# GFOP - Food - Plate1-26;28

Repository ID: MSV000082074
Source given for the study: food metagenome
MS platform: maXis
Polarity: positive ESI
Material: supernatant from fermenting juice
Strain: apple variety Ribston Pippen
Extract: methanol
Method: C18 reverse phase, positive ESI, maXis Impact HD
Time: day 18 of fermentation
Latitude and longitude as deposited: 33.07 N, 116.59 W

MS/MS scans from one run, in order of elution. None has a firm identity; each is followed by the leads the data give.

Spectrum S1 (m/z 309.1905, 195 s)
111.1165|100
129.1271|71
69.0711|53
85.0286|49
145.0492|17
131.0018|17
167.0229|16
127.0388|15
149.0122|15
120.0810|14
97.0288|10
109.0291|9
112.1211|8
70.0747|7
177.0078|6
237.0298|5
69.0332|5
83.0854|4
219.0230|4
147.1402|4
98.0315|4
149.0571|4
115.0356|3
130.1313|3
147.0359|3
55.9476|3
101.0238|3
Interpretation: Neutral losses: C6H12O6 to 129.1271. Low-mass fragments fit 120.0810 C8H10N+, 111.1165 C8H15+, 109.0291 C6H5O2+, 97.0288 C5H5O2+, 85.0286 C4H5O2+.

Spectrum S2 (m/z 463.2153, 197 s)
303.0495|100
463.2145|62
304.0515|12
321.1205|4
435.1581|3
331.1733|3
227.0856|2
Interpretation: Ion formula probably C19H36NaO11+. This scan alone may not settle the call. Some main peaks are unassigned, so the spectrum may be mixed.

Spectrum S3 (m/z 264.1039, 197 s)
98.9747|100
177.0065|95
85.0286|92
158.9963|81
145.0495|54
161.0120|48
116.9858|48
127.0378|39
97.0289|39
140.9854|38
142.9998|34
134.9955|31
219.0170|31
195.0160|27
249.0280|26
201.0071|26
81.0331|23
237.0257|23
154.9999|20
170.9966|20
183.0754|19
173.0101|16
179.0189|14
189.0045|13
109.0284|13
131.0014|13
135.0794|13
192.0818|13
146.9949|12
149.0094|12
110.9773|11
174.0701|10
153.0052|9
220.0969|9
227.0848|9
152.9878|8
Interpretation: Low-mass fragments fit 109.0284 C6H5O2+, 97.0289 C5H5O2+, 85.0286 C4H5O2+.

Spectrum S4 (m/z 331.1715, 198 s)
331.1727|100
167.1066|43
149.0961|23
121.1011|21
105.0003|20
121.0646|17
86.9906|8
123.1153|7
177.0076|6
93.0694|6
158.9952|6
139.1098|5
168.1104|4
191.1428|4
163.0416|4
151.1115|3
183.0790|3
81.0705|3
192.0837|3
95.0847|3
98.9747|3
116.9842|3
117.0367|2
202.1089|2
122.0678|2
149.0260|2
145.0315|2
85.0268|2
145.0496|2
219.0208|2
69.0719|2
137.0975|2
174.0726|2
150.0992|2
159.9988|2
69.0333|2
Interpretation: C14H28NaO7+; most likely C14H28O7 as [M+Na]+. No structure assigned. Class: Fatty Acyls. This ion alone may not settle the call. Estimated probability 0.88.
Assigned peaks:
- 81.0705 C6H9+
- 85.0268 C2H6NaO2+
- 93.0694 C7H9+
- 95.0847 C7H11+
- 121.0646 C8H9O+
- 121.1011 C9H13+
- 139.1098 C7H16NaO+
- 145.0496 C6H9O4+
- 149.0961 C10H13O+
- 151.1115 C10H15O+
- 167.1066 C10H15O2+
- 191.1428 C13H19O+
- 331.1727 C14H28NaO7+ (precursor)

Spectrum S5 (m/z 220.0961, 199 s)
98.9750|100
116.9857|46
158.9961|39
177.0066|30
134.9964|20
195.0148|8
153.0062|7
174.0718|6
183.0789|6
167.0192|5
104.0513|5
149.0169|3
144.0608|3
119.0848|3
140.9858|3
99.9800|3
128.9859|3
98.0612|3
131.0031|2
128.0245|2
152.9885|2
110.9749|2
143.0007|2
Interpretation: Probably not a sample metabolite as such: calcium adduct ion, CaC6H18N3O3+. Estimated probability 0.66.

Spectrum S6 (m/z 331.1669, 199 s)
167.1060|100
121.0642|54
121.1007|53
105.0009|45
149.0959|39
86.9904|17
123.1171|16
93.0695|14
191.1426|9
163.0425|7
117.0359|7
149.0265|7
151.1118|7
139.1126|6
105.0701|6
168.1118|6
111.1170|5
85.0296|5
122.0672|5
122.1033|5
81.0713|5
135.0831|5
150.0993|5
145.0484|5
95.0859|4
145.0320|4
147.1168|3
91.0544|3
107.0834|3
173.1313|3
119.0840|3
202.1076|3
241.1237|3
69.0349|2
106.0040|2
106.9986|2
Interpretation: Low-mass fragments fit 151.1118 C10H15O+, 123.1171 C9H15+, 121.1007 C9H13+, 111.1170 C8H15+, 105.0701 C8H9+, 93.0695 C7H9+.

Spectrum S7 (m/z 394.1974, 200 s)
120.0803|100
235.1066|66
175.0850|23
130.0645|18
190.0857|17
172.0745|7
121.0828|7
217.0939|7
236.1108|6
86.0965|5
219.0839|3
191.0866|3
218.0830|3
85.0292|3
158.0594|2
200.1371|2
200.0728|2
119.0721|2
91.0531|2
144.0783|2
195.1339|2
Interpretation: C19H28N3O6+; most likely C19H27N3O6 as [M+H]+. No structure assigned. Class: Polypeptides. Estimated probability 0.97.
Chance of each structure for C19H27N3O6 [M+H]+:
- Asp-Phe-Leu, CC(C)CC(NC(=O)C(Cc1ccccc1)NC(=O)C(N)CC(=O)O)C(=O)O: 30%
- Asp-Phe-Ile, CCC(C)C(NC(=O)C(Cc1ccccc1)NC(=O)C(N)CC(=O)O)C(=O)O: 18%
- none of these: 52%
Assigned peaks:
- 86.0965 C5H12N+
- 120.0803 C8H10N+
- 130.0645 C9H8N+
- 172.0745 C11H10NO+
- 190.0857 C11H12NO2+
- 235.1066 C12H15N2O3+

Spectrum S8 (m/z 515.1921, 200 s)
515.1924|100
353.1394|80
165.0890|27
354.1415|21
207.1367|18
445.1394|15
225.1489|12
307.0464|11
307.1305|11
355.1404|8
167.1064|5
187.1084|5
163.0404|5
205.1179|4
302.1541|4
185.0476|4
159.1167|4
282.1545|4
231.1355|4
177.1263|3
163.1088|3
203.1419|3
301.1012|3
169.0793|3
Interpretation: Ion formula probably C22H36NaO10S+. Estimated probability 0.64.
Assigned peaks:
- 159.1167 C12H15+
- 163.1088 C9H16NaO+
- 165.0890 C8H14NaO2+
- 167.1064 C10H15O2+
- 177.1263 C12H17O+
- 185.0476 C5H13O5S+
- 187.1084 C11H16NaO+
- 203.1419 C14H19O+
- 207.1367 C13H19O2+
- 225.1489 C13H21O3+
- 231.1355 C13H20NaO2+
- 353.1394 C16H26NaO5S+
- 355.1404 C14H27O8S+
- 515.1924 C22H36NaO10S+ (precursor)

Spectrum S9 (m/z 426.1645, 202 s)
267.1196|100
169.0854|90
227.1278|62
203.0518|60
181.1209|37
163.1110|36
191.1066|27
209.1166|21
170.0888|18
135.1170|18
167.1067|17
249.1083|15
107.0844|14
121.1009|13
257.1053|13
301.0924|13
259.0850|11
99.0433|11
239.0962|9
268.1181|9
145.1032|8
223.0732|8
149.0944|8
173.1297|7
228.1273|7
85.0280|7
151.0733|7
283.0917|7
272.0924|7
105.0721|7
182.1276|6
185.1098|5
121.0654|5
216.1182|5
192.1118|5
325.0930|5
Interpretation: Low-mass fragments fit 135.1170 C10H15+, 121.1009 C9H13+, 107.0844 C8H11+, 85.0280 C4H5O2+.

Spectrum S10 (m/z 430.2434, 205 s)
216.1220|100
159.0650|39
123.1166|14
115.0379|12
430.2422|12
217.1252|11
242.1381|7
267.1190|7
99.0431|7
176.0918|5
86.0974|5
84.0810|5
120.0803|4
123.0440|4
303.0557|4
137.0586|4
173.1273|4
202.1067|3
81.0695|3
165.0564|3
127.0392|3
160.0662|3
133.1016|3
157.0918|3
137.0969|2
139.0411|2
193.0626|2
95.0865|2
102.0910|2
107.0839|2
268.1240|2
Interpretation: Likely COC(=O)CCC(=O)OCCN1C(C)(C)CC(OC(=O)CCC(=O)OC)CC1(C)C (C21H35NO8, [M+H]+). Class: Carboxylic acids and derivatives. Estimated probability 0.76.
Chance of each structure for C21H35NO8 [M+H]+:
- COC(=O)CCC(=O)OCCN1C(C)(C)CC(OC(=O)CCC(=O)OC)CC1(C)C: 76%
- none of these: 24%
Assigned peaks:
- 84.0810 C5H10N+ tetrahydropyridinium (piperidine type)
- 99.0431 C5H7O2+
- 115.0379 C5H7O3+ (piece *C(=O)CCC(=O)OC)
- 120.0803 C8H10N+
- 123.0440 C7H7O2+
- 123.1166 C9H15+
- 159.0650 C7H11O4+ (piece *CCOC(=O)CCC(=O)OC)
- 176.0918 C7H14NO4+
- 216.1220 C10H18NO4+
- 242.1381 C12H20NO4+
- 430.2422 C21H36NO8+ (precursor)

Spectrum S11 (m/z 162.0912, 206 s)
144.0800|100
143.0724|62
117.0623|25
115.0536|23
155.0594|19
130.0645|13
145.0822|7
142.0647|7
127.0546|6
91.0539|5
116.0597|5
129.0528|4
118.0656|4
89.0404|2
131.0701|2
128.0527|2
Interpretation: Likely Indole-3-ethanol, OCCc1c[nH]c2ccccc12 (C10H11NO, [M+H]+). Class: Indoles and derivatives. Estimated probability 0.75.
Chance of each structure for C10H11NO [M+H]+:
- Indole-3-ethanol, OCCc1c[nH]c2ccccc12: 75%
- none of these: 25%
Assigned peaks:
- 91.0539 C7H7+ (loss of C3H5NO)
- 115.0536 C9H7+ (loss of CH5NO)
- 127.0546 C10H7+ (loss of H2O + NH3)
- 130.0645 C9H8N+ indolylmethyl (quinolinium)
- 143.0724 C10H9N+•
- 144.0800 C10H10N+ (loss of H2O)

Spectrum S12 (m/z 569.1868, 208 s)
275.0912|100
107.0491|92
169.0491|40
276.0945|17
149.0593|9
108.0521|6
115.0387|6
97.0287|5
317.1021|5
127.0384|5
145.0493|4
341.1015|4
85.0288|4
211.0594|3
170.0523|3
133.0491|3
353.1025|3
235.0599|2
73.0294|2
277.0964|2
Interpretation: C26H33O14+; most likely C26H32O14 as [M+H]+. No structure assigned. Class: Flavonoids. Estimated probability 1.00.
Chance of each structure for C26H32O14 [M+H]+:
- O=C(CCc1ccc(O)cc1)c1c(O)cc(O)cc1OC1OC(COC2OCC(O)C(O)C2O)C(O)C(O)C1O: 30%
- Phloretin xylosyl-galactoside, O=C(CCc1ccc(O)cc1)c1c(O)cc(O)cc1OC1OC(CO)C(O)C(O)C1OC1OC(CO)C(O)C1O: 4%
- none of these: 66%
Assigned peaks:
- 97.0287 C5H5O2+
- 107.0491 C7H7O+
- 115.0387 C5H7O3+
- 127.0384 C6H7O3+
- 149.0593 C9H9O2+
- 169.0491 C8H9O4+
- 275.0912 C15H15O5+
- 317.1021 C17H17O6+

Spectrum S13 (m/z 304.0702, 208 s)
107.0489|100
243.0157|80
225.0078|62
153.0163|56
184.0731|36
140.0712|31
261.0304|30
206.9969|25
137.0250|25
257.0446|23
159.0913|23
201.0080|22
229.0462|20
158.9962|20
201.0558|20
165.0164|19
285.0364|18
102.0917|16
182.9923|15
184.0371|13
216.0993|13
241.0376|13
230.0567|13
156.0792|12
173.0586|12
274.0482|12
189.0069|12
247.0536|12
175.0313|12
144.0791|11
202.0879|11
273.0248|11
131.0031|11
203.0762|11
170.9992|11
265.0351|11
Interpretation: Low-mass fragments fit 140.0712 C7H10NO2+, 102.0917 C5H12NO+.

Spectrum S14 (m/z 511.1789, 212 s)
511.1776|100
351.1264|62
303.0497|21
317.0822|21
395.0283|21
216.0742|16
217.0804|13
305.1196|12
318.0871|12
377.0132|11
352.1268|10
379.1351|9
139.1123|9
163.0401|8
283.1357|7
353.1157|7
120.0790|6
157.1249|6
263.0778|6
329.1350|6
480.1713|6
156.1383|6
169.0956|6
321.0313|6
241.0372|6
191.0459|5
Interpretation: Neutral losses: C5H8O4 to 379.1351. Low-mass fragments fit 156.1383 C9H18NO+, 139.1123 C9H15O+.

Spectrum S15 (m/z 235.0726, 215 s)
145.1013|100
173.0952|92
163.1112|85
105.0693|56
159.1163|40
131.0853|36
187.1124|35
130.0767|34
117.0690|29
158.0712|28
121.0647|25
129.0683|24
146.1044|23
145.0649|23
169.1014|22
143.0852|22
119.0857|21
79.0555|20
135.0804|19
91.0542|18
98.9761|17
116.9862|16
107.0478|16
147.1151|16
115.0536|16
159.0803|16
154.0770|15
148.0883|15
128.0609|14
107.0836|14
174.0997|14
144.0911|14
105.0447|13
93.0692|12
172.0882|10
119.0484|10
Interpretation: Low-mass fragments fit 143.0852 C11H11+, 135.0804 C9H11O+, 131.0853 C10H11+, 117.0690 C9H9+, 115.0536 C9H7+, 105.0693 C8H9+, 105.0447 C6H5N2+, 93.0692 C7H9+, 91.0542 C7H7+.
